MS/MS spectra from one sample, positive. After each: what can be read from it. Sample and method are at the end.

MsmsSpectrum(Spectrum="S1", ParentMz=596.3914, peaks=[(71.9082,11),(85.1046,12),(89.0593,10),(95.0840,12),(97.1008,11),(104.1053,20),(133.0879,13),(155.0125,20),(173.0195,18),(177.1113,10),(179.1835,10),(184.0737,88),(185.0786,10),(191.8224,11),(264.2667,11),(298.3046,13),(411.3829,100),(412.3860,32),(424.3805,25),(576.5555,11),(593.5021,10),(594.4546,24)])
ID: Likely the lipid PS O-23:0 (C29H58NO9P, [M+H]+). Confidence 0.74. tR 9.7 min.
Peaks: 89.0593 C4H9O2+; 97.1008 C7H13+; 133.0879 C9H11N+•; 184.0737 C5H15NO4P+; 411.3829 C26H51O3+; 424.3805 C26H50NO3+

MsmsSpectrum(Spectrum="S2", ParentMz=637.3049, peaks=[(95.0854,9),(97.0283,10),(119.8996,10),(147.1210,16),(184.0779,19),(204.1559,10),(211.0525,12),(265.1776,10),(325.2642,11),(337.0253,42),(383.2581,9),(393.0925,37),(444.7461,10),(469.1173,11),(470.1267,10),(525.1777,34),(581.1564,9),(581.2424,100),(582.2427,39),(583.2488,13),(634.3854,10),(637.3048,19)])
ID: Precursor loses C4H8 to 581.2424. Small ions: 95.0854 C7H11+. tR 8.8 min.

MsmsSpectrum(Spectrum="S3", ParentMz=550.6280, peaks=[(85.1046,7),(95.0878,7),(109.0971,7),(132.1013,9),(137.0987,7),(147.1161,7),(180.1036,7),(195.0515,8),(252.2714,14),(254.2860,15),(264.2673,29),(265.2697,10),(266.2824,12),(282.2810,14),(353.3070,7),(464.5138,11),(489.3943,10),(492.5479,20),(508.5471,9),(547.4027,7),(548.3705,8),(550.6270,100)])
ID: Tentative composition C38H80N+. tR 11.2 min.

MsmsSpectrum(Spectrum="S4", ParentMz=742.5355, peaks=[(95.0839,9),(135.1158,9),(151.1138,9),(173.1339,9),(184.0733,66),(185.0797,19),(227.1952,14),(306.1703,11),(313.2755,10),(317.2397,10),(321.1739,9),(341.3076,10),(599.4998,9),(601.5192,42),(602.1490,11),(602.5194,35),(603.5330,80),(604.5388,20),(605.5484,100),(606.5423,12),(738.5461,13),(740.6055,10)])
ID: Tentative composition C41H77NO8P+. Class: Glycerophospholipids. Confidence 0.77. tR 10.7 min.
Peaks: 184.0733 C5H15NO4P+; 306.1703 C17H24NO4+; 313.2755 C19H37O3+; 341.3076 C24H39N+•; 601.5192 C39H69O4+; 603.5330 C39H71O4+; 605.5484 C39H73O4+

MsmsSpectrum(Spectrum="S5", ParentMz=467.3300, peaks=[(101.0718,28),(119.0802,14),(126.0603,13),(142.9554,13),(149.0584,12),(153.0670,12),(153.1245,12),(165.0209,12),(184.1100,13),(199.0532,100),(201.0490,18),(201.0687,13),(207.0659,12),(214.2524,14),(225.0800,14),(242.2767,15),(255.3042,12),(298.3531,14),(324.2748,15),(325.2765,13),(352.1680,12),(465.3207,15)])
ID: Small ions: 101.0718 C4H9N2O+. tR 9.0 min.

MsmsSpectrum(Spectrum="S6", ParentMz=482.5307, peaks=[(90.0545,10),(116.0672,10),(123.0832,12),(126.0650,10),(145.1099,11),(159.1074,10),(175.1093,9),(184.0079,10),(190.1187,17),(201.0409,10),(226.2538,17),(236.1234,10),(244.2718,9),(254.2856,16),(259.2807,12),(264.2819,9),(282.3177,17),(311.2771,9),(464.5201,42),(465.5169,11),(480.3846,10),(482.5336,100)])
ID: Precursor loses H2O to 464.5201. Small ions: 90.0545 C3H8NO2+. tR 9.0 min.

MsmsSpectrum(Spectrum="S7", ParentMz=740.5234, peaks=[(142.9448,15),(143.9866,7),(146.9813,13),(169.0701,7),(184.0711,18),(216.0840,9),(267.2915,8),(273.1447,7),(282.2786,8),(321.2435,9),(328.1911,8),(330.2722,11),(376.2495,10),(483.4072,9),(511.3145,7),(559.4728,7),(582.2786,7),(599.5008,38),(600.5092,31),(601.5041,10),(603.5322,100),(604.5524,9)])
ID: The ion is C41H75NO8P+. tR 8.0 min.

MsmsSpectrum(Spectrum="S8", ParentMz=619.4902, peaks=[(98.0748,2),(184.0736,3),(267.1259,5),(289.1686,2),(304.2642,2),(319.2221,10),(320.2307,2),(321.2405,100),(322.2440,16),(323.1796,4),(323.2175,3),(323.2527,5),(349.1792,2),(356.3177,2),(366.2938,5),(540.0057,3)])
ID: Tentative composition C36H68NaO6+. Confidence 0.82. tR 7.8 min.
Peaks: 321.2405 C18H34NaO3+

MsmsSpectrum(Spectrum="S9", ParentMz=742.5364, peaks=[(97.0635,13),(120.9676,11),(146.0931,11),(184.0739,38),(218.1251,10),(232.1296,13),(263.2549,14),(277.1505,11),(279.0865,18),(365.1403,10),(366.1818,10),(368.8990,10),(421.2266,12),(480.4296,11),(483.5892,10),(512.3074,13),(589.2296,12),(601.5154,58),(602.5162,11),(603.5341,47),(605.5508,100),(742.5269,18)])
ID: The ion is C41H77NO8P+. This scan alone may not settle the call. tR 11.2 min.

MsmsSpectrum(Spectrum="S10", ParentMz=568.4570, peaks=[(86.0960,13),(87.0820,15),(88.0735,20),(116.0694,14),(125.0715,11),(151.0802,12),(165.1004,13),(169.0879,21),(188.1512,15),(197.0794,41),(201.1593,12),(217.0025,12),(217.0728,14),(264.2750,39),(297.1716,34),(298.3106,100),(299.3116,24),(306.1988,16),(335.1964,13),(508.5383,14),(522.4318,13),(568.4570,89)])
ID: Tentative composition C33H62NO6+. tR 9.0 min.

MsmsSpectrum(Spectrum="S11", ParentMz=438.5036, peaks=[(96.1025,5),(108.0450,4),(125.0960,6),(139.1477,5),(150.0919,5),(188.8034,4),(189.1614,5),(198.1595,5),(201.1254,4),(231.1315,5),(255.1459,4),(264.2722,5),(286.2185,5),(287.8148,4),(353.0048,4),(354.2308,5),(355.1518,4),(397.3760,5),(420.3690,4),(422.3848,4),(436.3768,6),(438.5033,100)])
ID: Tentative composition C30H64N+. This scan alone may not settle the call. tR 10.7 min.

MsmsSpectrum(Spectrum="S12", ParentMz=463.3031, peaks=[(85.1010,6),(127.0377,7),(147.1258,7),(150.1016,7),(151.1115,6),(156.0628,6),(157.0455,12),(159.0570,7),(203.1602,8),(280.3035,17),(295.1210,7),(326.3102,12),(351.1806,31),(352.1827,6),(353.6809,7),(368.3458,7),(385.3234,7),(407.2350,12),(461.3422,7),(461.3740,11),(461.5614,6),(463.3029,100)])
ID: Small ions: 85.1010 C6H13+. tR 9.7 min.

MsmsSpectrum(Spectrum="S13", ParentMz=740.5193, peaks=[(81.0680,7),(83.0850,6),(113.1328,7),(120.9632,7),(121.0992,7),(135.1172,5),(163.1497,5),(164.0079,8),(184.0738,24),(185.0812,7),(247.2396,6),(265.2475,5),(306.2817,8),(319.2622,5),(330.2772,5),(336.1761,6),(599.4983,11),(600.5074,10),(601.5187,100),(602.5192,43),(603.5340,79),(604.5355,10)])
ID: Tentative composition C41H75NO8P+. This scan alone may not settle the call. Confidence 0.63. tR 9.4 min.
Peaks: 83.0850 C6H11+; 113.1328 C8H17+; 135.1172 C10H15+; 184.0738 C5H15NO4P+; 185.0812 C9H13O4+; 319.2622 C21H35O2+; 336.1761 C25H22N+; 601.5187 C39H69O4+; 603.5340 C39H71O4+

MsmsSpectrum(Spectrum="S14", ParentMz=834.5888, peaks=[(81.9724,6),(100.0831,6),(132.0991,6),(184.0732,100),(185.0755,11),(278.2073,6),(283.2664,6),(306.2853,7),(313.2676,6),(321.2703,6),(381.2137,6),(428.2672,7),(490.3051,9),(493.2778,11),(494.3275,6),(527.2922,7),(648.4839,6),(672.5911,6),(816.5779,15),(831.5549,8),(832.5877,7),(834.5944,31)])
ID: Precursor loses H2O to 816.5779. tR 8.0 min.

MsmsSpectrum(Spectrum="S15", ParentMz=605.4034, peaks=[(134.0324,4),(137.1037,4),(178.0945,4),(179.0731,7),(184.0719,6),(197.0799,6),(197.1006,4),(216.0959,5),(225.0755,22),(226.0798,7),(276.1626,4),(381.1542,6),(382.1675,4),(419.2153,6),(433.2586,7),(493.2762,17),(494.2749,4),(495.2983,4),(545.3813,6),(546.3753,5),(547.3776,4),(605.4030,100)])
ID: Tentative composition C33H58NaO8+. This ion alone may not settle the call. tR 10.5 min.

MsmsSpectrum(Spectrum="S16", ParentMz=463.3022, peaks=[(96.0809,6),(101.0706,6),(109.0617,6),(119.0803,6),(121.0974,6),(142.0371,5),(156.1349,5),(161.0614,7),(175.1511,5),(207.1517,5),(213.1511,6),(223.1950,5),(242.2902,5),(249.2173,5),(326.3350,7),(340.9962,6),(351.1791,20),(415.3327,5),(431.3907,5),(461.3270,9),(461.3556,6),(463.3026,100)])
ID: Small ions: 121.0974 C4H13N2O2+, 101.0706 C4H9N2O+, 96.0809 C6H10N+. tR 9.1 min.

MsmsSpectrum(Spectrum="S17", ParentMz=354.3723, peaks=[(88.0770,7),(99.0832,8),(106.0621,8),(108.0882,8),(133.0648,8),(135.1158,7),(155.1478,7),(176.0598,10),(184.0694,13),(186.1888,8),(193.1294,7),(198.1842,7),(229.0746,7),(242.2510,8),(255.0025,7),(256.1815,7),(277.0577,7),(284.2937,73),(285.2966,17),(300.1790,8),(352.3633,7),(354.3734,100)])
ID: Tentative composition C23H48NO+. tR 10.5 min.

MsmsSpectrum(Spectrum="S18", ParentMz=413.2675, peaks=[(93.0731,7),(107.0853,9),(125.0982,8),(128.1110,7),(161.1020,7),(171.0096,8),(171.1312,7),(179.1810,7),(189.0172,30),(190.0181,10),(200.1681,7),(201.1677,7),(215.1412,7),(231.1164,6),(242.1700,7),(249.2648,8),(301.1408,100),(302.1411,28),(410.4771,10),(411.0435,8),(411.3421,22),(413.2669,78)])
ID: Likely formula C24H38O4 ([M+Na]+, ion C24H38NaO4+). Class: Benzene and substituted derivatives. Confidence 0.71. tR 10.0 min.
Peaks: 107.0853 C8H11+; 215.1412 C13H20NaO+; 301.1408 C16H22NaO4+; 413.2669 C24H38NaO4+ (precursor)
Structure candidates for C24H38O4 [M+Na]+, most likely first: Dioctyl Phthalate, CCCCCCCCOC(=O)c1ccccc1C(=O)OCCCCCCCC, p=0.13; Diisooctyl phthalate, CC(C)CCCCCOC(=O)c1ccccc1C(=O)OCCCCCC(C)C, p=0.08; none of these, p=0.79

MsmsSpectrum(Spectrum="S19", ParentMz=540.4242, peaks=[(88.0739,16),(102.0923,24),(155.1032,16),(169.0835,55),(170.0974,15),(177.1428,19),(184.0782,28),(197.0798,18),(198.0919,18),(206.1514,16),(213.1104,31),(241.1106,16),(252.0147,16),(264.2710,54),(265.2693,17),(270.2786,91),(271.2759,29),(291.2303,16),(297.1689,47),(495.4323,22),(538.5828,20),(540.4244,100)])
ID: Tentative composition C31H58NO6+. This scan alone may not settle the call. tR 8.1 min.

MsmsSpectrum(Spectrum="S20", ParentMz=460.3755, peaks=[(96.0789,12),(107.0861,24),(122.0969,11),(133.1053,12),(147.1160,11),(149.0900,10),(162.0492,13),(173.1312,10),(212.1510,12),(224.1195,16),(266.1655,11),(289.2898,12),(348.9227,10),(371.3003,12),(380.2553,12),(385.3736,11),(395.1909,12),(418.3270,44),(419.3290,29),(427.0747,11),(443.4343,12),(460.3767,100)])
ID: Small ions: 122.0969 C8H12N+, 107.0861 C8H11+. tR 10.2 min.

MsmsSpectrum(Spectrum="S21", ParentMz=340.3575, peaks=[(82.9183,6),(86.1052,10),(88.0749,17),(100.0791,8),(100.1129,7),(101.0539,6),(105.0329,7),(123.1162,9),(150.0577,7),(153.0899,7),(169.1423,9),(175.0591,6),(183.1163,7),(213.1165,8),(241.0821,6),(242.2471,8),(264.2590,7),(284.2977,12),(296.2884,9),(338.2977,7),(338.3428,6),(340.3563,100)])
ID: Tentative composition C22H46NO+. This scan alone may not settle the call. tR 10.4 min.

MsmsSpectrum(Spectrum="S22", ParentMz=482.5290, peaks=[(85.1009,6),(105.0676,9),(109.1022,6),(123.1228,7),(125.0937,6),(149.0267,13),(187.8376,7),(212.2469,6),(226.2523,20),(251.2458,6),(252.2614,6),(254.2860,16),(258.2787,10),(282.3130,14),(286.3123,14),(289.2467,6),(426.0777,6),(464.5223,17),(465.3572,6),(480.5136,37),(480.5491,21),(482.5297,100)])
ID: The ion is C32H68NO+. This scan alone may not settle the call. tR 10.0 min.

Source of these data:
Species named by the depositors: Homo sapiens
Mass spectrometer: maXis
Study design: Co-cultures of cystic fibrosis sputum samples with fermented food samples were grown in the WinCF system. Designs include fermented foods alone, sputum alone, sputum with food, and fermented foods at varying pH.
Food sample: FF12
Material: fermented food
Data set: CF Sputum vs. Food
